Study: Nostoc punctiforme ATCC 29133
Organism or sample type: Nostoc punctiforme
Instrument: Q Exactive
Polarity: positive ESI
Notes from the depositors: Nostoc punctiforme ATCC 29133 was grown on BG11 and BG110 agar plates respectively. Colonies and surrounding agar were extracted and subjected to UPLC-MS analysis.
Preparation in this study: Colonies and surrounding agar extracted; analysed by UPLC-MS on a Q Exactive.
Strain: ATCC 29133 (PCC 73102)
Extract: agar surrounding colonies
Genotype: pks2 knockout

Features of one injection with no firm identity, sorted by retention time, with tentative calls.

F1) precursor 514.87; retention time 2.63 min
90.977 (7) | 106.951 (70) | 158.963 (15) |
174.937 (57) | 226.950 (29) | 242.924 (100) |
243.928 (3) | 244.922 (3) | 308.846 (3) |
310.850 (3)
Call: Likely inorganic or metal-containing ion.

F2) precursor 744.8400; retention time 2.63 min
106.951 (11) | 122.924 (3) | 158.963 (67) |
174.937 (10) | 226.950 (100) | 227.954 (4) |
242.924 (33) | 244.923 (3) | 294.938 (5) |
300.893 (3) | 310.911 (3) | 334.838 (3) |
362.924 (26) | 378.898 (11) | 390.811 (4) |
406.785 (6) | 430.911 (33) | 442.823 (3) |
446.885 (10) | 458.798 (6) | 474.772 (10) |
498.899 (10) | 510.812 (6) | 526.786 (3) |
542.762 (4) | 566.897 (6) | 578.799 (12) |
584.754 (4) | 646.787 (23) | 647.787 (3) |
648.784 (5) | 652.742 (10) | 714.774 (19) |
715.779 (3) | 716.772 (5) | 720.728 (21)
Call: Probably not a sample metabolite as such: salt cluster ion, C8H12O22SNa11+.

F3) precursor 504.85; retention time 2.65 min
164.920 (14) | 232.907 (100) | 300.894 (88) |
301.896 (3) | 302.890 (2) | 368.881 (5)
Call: Likely inorganic or metal-containing ion.
